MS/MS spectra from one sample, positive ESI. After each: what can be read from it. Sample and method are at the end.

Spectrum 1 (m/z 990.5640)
117.982 <26>
122.853 <34>
126.882 <29>
317.897 <32>
347.206 <125>
382.175 <52>
446.272 <310>
481.243 <51>
686.384 <204>
833.452 <273> [C41H62N8NaO9+ (C8H15NO2 lost)]
847.237 <40>
877.484 <44>
946.543 <344>
990.564 <999> [C49H77N9NaO11+ (precursor)]
Ion formula probably C49H77N9NaO11+. Class: Polypeptides. Estimated probability 0.87. RT 3.4 min.

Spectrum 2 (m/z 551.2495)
89.060 <32>
133.086 <26>
138.052 <54> [C5H9NNaO2+]
154.084 <11>
194.043 <9>
221.138 <8>
237.098 <7>
251.136 <147> [C11H20N2NaO3+]
255.112 <26> [C15H15N2O2+]
271.318 <7>
277.095 <36> [C15H14N2NaO2+]
279.110 <8>
295.105 <45>
305.089 <178>
307.108 <12>
323.100 <169>
341.111 <93> [C16H18N2NaO5+]
364.199 <26> [C20H27N3NaO2+ (C7H9NO5 lost)]
376.166 <11>
380.158 <8>
420.153 <210> [C21H23N3NaO5+ (C6H13NO2 lost)]
438.164 <419> [C21H25N3NaO6+ (C6H11NO lost)]
469.455 <7>
490.833 <7>
505.244 <48> [C26H34N4NaO5+ (CH2O2 lost)]
511.792 <7>
533.237 <338> [C27H34N4NaO6+ (H2O lost)]
551.248 <999> [C27H36N4NaO7+ (precursor)]
Ion C27H36N4NaO7+, likely [M+Na]+ of C27H36N4O7; structure open. Estimated probability 0.86. RT 3.5 min.

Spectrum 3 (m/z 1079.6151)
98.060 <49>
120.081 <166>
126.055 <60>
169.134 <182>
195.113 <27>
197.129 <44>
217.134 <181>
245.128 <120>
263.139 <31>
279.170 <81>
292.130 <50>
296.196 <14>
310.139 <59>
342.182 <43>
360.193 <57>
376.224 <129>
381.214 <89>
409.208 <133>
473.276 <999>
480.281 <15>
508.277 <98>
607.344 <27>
Small ions: 169.134 C9H17N2O+, 126.055 C6H8NO2+, 120.081 C8H10N+. Commonly read as 120.081 (phenylalanine immonium), though other structures fit. Formula: undetermined. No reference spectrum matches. RT 3.6 min.

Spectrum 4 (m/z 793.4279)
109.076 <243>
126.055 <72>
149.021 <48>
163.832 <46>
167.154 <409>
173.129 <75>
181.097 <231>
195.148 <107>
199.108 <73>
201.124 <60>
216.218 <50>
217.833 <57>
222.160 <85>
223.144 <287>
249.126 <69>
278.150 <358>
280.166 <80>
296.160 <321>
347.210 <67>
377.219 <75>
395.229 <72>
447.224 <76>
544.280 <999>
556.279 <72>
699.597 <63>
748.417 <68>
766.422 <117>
Small ions: 167.154 C10H19N2+, 126.055 C6H8NO2+, 109.076 C6H9N2+. Formula: undetermined. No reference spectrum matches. RT 3.5 min.

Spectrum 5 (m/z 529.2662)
130.065 <107> [C9H8N+]
227.118 <664> [C14H15N2O+]
229.155 <158> [C11H21N2O3+]
255.113 <999> [C15H15N2O2+]
283.076 <14>
283.108 <415> [C16H15N2O3+]
380.161 <70> [C21H22N3O4+ (C6H15NO3 lost)]
Ion C27H37N4O7+, likely [M+H]+ of C27H36N4O7; structure open. Another ion of the same compound would help confirm this. Estimated probability 0.80. RT 3.5 min.

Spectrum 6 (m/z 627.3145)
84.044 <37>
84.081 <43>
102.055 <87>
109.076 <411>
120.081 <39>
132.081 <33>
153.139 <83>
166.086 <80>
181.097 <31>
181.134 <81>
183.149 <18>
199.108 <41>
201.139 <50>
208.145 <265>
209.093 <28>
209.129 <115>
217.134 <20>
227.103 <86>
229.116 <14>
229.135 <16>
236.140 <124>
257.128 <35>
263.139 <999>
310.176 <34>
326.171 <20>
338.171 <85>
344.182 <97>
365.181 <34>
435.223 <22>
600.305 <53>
Small ions: 153.139 C9H17N2+, 109.076 C6H9N2+, 102.055 C4H8NO2+. Formula: undetermined. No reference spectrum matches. RT 3.5 min.

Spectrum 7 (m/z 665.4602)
84.081 <26>
86.097 <438> [C5H12N+]
98.060 <23>
121.026 <17>
183.149 <999> [C10H19N2O+]
211.144 <877> [C11H19N2O2+]
245.186 <123> [C12H25N2O3+]
306.218 <69> [C17H28N3O2+]
324.228 <111> [C17H30N3O3+]
342.239 <564> [C17H32N3O4+]
404.276 <17>
421.279 <34>
455.320 <68> [C18H43N6O7+]
534.362 <24>
552.372 <22>
579.601 <25>
638.251 <78>
665.460 <379> [C34H61N6O7+ (precursor)]
Ion C34H61N6O7+, likely [M+H]+ of C34H60N6O7; structure open. Class: Carboxylic acids and derivatives. Estimated probability 0.78. RT 3.5 min.

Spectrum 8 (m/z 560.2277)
84.045 <110> [C4H6NO+]
85.101 <35>
113.096 <32>
130.050 <108> [C5H8NO3+]
154.069 <39>
171.048 <68> [C8H11O2S+]
181.062 <28>
196.115 <108> [C11H18NS+]
198.057 <59> [C9H12NO2S+]
199.071 <29>
210.095 <42> [C11H16NOS+]
211.170 <216> [C13H23O2+]
222.058 <28>
223.169 <37>
239.140 <118> [C12H19N2O3+]
241.126 <74> [C13H21O2S+]
264.143 <30>
266.157 <777> [C15H24NOS+]
283.136 <45> [C15H23O3S+]
284.168 <113> [C15H26NO2S+]
292.136 <145> [C16H22NO2S+]
294.152 <102> [C16H24NO2S+]
310.147 <132> [C16H24NO3S+]
311.130 <86>
321.163 <44> [C17H25N2O2S+]
328.158 <80> [C16H26NO4S+]
349.157 <151> [C18H25N2O3S+]
367.169 <114> [C18H27N2O4S+ (C6H11NO6 lost)]
369.184 <999> [C18H29N2O4S+ (C6H9NO6 lost)]
370.170 <31>
387.198 <29>
395.163 <292> [C19H27N2O5S+ (C5H11NO5 lost)]
413.124 <35>
413.174 <572> [C19H29N2O6S+ (C5H9NO4 lost)]
441.207 <107> [C21H33N2O6S+ (C3H5NO4 lost)]
560.229 <32> [C24H38N3O10S+ (precursor)]
Ion formula probably C24H38N3O10S+. Estimated probability 0.77. RT 3.7 min.

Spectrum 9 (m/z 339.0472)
90.037 <68> [C3H8NS+]
176.017 <111> [C9H6NOS+ (C5H9NO3S lost)]
219.989 <616> [C10H6NOS2+ (C4H9NO3 lost)]
222.022 <999> [C10H8NO3S+ (C4H7NOS lost)]
235.054 <25>
275.030 <25>
277.046 <75> [C13H13N2OS2+ (CH2O3 lost)]
293.042 <26>
321.036 <439> [C14H13N2O3S2+ (H2O lost)]
339.048 <69> [C14H15N2O4S2+ (precursor)]
Ion formula probably C14H15N2O4S2+. Estimated probability 0.61. RT 3.7 min.

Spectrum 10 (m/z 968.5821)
98.060 <57> [C5H8NO+]
120.081 <187> [C8H10N+]
126.055 <80> [C6H8NO2+]
167.119 <19>
169.134 <185> [C9H17N2O+]
171.113 <77> [C8H15N2O2+]
171.149 <44> [C9H19N2O+]
195.113 <38>
197.128 <227> [C10H17N2O2+]
199.108 <120> [C9H15N2O3+]
199.144 <32>
201.123 <17>
209.128 <24>
217.134 <190> [C13H17N2O+]
236.139 <25>
245.129 <138> [C14H17N2O2+]
263.139 <43> [C14H19N2O3+]
279.170 <114> [C15H23N2O3+]
280.165 <92> [C14H22N3O3+]
296.197 <133> [C15H26N3O3+]
298.176 <297> [C14H24N3O4+]
308.196 <17>
342.181 <35>
360.192 <67> [C19H26N3O4+]
367.271 <14>
369.250 <70>
376.223 <134> [C20H30N3O4+]
379.233 <44> [C18H35O8+]
395.266 <30>
397.245 <220>
468.317 <38>
473.276 <999>
478.303 <58>
496.313 <138>
572.344 <45>
968.577 <19> [C49H78N9O11+ (precursor)]
[M+H]+ of C49H77N9O11; a weak lead is CC(C)CC(NC(=O)C(Cc1ccccc1)NC(=O)C1CCCN1C(=O)C1CCCN1C(=O)C(NC(=O)C(NC(=O)C(NC(=O)C1CCCN1C(=O)C(N)C(C)O)C(C)C)C(C)C)C(C)C)C(=O)O or something close to it. Class: Polypeptides. Estimated probability 0.51. RT 3.4 min.
Candidates for C49H77N9O11 [M+H]+, with the chance of each: CC(C)CC(NC(=O)C(Cc1ccccc1)NC(=O)C1CCCN1C(=O)C1CCCN1C(=O)C(NC(=O)C(NC(=O)C(NC(=O)C1CCCN1C(=O)C(N)C(C)O)C(C)C)C(C)C)C(C)C)C(=O)O (0.29); none of these (0.71)

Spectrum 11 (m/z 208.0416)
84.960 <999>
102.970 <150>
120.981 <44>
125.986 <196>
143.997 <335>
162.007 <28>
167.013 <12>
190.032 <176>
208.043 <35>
Likely inorganic or metal-containing ion. Estimated probability 0.80. RT 3.6 min.

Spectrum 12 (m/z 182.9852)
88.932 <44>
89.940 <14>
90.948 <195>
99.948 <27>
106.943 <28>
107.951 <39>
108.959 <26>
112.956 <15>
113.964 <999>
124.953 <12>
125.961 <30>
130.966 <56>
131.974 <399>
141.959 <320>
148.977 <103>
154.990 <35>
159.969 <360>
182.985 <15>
Likely inorganic or metal-containing ion. Estimated probability 0.80. RT 3.5 min.

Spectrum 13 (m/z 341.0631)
88.022 <12>
120.045 <11>
178.032 <34>
190.032 <494> [C10H8NOS+ (C4H9NO3S lost)]
191.040 <124> [C10H9NOS+•]
192.048 <226> [C10H10NOS+ (C4H7NO3S lost)]
222.004 <999> [C10H8NOS2+ (C4H9NO3 lost)]
223.012 <35>
224.021 <30>
276.016 <62> [C13H10NO2S2+ (CH7NO2 lost)]
279.062 <76> [C13H15N2OS2+ (CH2O3 lost)]
294.024 <48>
341.062 <31> [C14H17N2O4S2+ (precursor)]
Ion C14H17N2O4S2+, likely [M+H]+ of C14H16N2O4S2; structure open. Class: Carboxylic acids and derivatives. Estimated probability 0.90. RT 3.7 min.

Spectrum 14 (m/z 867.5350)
82.948 <17>
98.060 <68> [C5H8NO+]
120.081 <205> [C8H10N+]
126.056 <79> [C6H8NO2+]
167.120 <22>
169.134 <336> [C9H17N2O+]
195.114 <64>
197.129 <549> [C10H17N2O2+]
217.134 <196> [C13H17N2O+]
245.128 <138> [C14H17N2O2+]
263.142 <25>
279.171 <104> [C15H23N2O3+]
296.197 <336> [C15H26N3O3+]
342.181 <26>
360.194 <81> [C20H22N7+]
367.271 <38>
376.225 <125> [C21H26N7+]
393.251 <22>
395.267 <70>
473.276 <999>
572.353 <22>
830.115 <22>
867.524 <31> [C45H71N8O9+ (precursor)]
Ion formula probably C45H71N8O9+. Estimated probability 0.66. RT 3.5 min.

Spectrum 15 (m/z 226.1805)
81.070 <141> [C6H9+ (C7H15NO2 lost)]
83.086 <156> [C6H11+ (C7H13NO2 lost)]
84.960 <419>
93.070 <65> [C7H9+ (C6H15NO2 lost)]
95.086 <108> [C7H11+ (C6H13NO2 lost)]
97.101 <78> [C7H13+ (C6H11NO2 lost)]
97.991 <33>
102.970 <67>
107.086 <82> [C8H11+ (C5H13NO2 lost)]
109.101 <49> [C8H13+ (C5H11NO2 lost)]
110.096 <40> [C7H12N+ (C6H12O2 lost)]
111.080 <38>
114.091 <33>
120.044 <48>
121.101 <83> [C9H13+ (C4H11NO2 lost)]
124.076 <158> [C7H10NO+ (C6H14O lost)]
124.112 <38>
126.091 <36>
134.012 <33>
138.091 <829> [C8H12NO+ (C5H12O lost)]
138.128 <34>
143.997 <316>
152.107 <41> [C9H14NO+ (C4H10O lost)]
161.969 <45>
162.007 <593>
163.148 <210> [C12H19+ (CH5NO2 lost)]
173.133 <53> [C13H17+ (2 H2O + NH3 lost)]
178.032 <44>
180.018 <56>
180.175 <627> [C12H22N+ (CH2O2 lost)]
181.159 <49> [C12H21O+ (CH3NO lost)]
190.159 <44> [C13H20N+ (2 H2O lost)]
198.185 <69> [C12H24NO+ (CO lost)]
208.043 <75>
208.170 <999> [C13H22NO+ (H2O lost)]
226.180 <670> [C13H24NO2+ (precursor)]
Ion formula probably C13H24NO2+. A better scan would help confirm this. Estimated probability 0.78. RT 3.7 min.

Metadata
Organisms in the study include: Pseudomonas, Bacillus
Mass spectrometer: Q Exactive
Study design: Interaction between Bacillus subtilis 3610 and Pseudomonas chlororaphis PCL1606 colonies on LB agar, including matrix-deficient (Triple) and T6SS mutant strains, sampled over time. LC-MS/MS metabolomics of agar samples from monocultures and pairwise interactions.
Sample: medium: LB agar; time: 96 h
Project: Pseud Bac timecourse 2
Accession: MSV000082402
